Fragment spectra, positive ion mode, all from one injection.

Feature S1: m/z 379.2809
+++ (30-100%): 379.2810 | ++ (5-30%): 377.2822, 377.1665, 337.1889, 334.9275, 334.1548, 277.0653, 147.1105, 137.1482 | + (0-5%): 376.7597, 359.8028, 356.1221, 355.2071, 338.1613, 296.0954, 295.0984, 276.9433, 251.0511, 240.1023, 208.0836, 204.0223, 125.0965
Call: The ion is C21H40NaO4+. This ion alone may not settle the call. Observed at 425 s.

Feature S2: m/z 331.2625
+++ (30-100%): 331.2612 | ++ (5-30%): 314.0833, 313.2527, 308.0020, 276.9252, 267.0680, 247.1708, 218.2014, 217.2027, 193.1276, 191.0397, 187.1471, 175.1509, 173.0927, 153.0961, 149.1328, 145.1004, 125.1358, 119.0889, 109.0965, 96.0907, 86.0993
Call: The ion is C22H35O2+. Observed at 454 s.

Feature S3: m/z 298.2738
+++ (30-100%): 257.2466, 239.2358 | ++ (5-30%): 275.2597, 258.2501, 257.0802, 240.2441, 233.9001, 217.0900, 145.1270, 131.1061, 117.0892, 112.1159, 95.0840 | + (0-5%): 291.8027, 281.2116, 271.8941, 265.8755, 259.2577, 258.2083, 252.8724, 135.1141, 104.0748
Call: Best ion formula, uncertain: C18H36NO2+. This ion alone may not settle the call. Observed at 460 s.
Fragment ions: 257.2466 C16H33O2+; 239.2358 C16H31O+; 131.1061 C7H15O2+

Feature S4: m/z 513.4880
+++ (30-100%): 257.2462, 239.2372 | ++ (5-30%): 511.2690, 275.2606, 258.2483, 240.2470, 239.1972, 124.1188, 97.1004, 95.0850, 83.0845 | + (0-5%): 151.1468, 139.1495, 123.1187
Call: The ion is C32H65O4+. This scan alone may not settle the call. Observed at 461 s.
Fragment ions: 257.2462 C16H33O2+; 239.2372 C16H31O+; 151.1468 C11H19+; 97.1004 C7H13+; 95.0850 C7H11+; 83.0845 C6H11+

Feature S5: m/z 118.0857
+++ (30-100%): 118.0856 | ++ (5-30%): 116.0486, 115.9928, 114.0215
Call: Best ion formula, uncertain: C5H12NO2+. This scan alone may not settle the call. Observed at 450 s.

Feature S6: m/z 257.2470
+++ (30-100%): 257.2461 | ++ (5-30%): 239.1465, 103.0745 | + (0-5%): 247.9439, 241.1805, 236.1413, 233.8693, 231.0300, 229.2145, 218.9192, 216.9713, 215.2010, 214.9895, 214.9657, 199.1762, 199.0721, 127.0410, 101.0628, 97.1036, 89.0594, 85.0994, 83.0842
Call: [M+H]+ of C16H32O2; a weak lead is Ethyl myristate, CCCCCCCCCCCCCC(=O)OCC or something close to it. Observed at 460 s.

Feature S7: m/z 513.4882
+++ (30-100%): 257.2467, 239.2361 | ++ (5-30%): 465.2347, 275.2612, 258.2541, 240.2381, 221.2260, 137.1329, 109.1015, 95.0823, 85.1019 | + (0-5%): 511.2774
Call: The ion is C32H65O4+. This scan alone may not settle the call. Observed at 462 s.
Fragment ions: 257.2467 C16H33O2+; 239.2361 C16H31O+; 221.2260 C16H29+; 137.1329 C10H17+; 109.1015 C8H13+

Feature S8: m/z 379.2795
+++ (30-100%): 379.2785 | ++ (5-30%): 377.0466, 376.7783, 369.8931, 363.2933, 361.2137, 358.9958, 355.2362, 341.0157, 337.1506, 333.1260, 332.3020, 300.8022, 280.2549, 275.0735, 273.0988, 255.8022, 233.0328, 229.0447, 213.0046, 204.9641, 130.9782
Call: The ion is C21H40NaO4+. This ion alone may not settle the call. Much of the strong signal is not assigned to this ion. Observed at 423 s.

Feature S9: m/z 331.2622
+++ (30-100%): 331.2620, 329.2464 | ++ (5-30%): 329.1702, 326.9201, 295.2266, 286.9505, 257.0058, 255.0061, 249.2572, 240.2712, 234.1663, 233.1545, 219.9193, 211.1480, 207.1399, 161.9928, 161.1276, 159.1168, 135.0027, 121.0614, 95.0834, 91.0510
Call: Best ion formula, uncertain: C22H35O2+. Observed at 452 s.

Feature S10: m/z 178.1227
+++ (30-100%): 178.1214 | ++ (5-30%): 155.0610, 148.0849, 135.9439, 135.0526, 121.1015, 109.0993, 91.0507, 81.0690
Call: Best ion formula, uncertain: C11H16NO+. Observed at 419 s.

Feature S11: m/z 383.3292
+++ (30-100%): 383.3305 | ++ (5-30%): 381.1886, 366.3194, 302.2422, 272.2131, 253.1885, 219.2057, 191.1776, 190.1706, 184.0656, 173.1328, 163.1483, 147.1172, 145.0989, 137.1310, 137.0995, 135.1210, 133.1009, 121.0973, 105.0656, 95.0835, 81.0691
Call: Best ion formula, uncertain: C27H43O+. This scan alone may not settle the call. Observed at 448 s.

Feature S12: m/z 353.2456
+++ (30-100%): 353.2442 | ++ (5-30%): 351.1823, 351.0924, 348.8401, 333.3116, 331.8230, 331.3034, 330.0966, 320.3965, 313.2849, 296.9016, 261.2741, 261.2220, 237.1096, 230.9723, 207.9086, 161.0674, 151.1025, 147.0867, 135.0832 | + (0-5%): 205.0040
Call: The ion is C22H34NaO2+. This ion alone may not settle the call. Much of the strong signal is not assigned to this ion. Observed at 454 s.

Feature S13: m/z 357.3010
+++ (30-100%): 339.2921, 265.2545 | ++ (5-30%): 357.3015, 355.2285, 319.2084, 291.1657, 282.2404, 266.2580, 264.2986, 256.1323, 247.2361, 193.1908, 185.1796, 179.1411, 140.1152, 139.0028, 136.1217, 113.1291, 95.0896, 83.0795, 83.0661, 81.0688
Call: The ion is C21H41O4+. This scan alone may not settle the call. Observed at 425 s.

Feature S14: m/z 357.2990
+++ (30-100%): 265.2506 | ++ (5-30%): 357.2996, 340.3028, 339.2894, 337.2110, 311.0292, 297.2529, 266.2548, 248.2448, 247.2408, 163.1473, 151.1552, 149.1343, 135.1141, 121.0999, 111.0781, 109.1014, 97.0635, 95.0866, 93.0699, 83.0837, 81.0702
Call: A weak lead: MG 18:1, C21H40O4, [M+H]+. This scan alone may not settle the call. Observed at 426 s.
Fragment ions: 357.2996 C21H41O4+ precursor; 339.2894 C21H39O3+; 265.2506 C18H33O+; 247.2408 C18H31+; 163.1473 C12H19+; 121.0999 C9H13+; 109.1014 C8H13+; 97.0635 C6H9O+; 93.0699 C7H9+; 81.0702 C6H9+

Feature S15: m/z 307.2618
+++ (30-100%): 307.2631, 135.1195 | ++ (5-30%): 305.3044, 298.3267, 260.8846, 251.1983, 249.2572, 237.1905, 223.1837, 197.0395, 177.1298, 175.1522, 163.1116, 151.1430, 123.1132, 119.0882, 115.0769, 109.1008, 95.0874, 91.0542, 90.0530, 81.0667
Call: Best ion formula, uncertain: C20H35O2+. Much of the strong signal is not assigned to this ion. Observed at 451 s.

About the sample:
Source: Mus musculus
Mass spectrometer: Bruker impact HD (Q-TOF)
Study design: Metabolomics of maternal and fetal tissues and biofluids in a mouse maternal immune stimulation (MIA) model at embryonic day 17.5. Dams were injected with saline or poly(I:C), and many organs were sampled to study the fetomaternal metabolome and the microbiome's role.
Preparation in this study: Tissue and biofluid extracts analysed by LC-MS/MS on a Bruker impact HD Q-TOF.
Time: embryonic day 17.5
Project: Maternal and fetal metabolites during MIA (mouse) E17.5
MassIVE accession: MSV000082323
